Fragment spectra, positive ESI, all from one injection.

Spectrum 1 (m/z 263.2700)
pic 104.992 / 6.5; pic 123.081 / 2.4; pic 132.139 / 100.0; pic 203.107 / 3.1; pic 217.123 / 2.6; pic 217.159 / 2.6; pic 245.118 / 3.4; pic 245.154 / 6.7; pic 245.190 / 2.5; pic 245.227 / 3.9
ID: Tentative composition C14H35N2O2+. Confidence 0.74. tR 9.7 min.
Peak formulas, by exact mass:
132.139 C7H18NO+

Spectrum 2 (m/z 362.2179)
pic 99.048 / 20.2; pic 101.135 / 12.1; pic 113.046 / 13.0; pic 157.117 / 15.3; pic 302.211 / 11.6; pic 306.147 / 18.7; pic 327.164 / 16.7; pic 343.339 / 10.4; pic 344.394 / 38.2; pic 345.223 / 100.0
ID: Ion formula C17H32NO7+; adduct and structure open. This scan alone may not settle the call. Much of the strong signal is not assigned to this ion. tR 10.6 min.

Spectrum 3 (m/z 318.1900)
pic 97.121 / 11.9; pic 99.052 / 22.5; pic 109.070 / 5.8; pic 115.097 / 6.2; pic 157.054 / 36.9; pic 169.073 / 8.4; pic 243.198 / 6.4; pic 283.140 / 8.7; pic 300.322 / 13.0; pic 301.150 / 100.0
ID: Ion formula C15H28NO6+; adduct and structure open. This scan alone may not settle the call. tR 10.7 min.

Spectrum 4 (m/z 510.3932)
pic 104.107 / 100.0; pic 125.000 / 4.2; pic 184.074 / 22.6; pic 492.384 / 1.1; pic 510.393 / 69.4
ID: Likely the lipid LPC O-18:0 (C26H56NO6P, [M+H]+). Confidence 0.76. tR 10.0 min.
Peak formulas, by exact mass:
104.107 C5H14NO+
125.000 C2H6O4P+
184.074 C5H15NO4P+
510.393 precursor

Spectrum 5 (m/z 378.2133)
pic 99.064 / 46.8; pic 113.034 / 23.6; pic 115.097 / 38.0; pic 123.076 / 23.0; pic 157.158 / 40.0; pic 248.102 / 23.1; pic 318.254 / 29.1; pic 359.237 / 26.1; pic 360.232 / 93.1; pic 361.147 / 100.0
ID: Not annotated. tR 9.8 min.

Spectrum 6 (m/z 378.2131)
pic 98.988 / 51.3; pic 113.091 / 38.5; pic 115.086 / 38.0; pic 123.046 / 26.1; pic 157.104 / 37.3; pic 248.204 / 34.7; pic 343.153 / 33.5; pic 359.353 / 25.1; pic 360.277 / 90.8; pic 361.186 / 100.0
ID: Losses from the precursor: NH3 to 361.186. tR 10.2 min.

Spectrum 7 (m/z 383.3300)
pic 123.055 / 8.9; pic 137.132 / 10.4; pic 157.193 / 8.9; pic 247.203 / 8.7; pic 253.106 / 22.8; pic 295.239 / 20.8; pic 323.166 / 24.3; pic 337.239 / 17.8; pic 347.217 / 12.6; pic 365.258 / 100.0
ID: Tentative composition C27H43O+. This scan alone may not settle the call. tR 10.0 min.

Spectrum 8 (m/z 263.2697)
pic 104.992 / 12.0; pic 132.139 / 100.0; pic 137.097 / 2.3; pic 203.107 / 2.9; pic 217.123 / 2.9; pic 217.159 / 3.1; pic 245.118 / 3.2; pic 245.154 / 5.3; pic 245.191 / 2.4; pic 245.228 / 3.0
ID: Tentative composition C14H35N2O2+. Confidence 0.74. tR 11.2 min.
Peak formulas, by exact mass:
132.139 C7H18NO+

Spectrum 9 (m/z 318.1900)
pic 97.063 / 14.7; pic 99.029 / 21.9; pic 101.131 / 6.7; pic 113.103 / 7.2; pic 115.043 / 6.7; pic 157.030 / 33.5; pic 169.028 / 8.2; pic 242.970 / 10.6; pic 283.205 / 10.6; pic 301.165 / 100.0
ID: Tentative composition C15H28NO6+. This scan alone may not settle the call. Confidence 0.70. tR 9.8 min.
Peak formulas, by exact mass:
301.165 C15H25O6+ (loss of NH3)

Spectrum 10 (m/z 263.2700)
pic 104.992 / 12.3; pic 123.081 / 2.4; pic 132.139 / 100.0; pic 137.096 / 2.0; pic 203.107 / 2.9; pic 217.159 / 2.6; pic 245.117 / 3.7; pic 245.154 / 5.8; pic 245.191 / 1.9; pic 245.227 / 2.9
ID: Tentative composition C14H35N2O2+. Confidence 0.74. tR 10.7 min.
Peak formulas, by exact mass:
132.139 C7H18NO+

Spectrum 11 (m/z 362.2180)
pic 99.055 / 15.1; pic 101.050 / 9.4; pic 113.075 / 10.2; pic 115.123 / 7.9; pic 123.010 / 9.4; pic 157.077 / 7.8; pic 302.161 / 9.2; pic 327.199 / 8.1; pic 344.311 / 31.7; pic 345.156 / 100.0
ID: Ion formula C17H32NO7+; adduct and structure open. This scan alone may not settle the call. Much of the strong signal is not assigned to this ion. tR 10.0 min.

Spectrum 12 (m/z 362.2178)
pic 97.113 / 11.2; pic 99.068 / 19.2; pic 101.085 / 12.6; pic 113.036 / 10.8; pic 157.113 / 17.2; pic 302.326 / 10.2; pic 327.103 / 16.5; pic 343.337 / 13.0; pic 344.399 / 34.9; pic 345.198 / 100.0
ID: Ion formula C17H32NO7+; adduct and structure open. This scan alone may not settle the call. tR 11.0 min.

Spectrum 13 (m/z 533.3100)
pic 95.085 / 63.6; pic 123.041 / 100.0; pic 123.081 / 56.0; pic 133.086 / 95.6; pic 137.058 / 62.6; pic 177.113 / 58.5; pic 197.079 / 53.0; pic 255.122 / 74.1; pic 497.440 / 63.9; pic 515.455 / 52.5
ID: Tentative composition C30H45O8+. This scan alone may not settle the call. Confidence 0.69. tR 9.7 min.
Peak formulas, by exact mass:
95.085 C7H11+
123.081 C8H11O+

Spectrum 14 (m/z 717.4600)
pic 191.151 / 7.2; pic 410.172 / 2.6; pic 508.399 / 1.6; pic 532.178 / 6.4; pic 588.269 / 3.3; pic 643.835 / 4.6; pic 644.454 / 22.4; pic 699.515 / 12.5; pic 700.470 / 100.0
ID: Tentative composition C42H61N4O6+. This scan alone may not settle the call. Much of the strong signal is not assigned to this ion. tR 10.8 min.

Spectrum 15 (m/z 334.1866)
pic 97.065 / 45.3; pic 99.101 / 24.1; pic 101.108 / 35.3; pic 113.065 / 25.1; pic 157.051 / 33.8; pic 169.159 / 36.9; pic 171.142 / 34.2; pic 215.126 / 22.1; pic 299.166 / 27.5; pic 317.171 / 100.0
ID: By mass alone: 169.159 C11H21O+, 157.051 C8H5N4+, 97.065 C6H9O+. tR 10.5 min.

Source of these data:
Source: Homo sapiens
Instrument: LTQ Velos ETD
Material: blood plasma
Clinical group: reference population, no known metabolic disease
Method: LC-MS/MS lipidomics positive mode
Title: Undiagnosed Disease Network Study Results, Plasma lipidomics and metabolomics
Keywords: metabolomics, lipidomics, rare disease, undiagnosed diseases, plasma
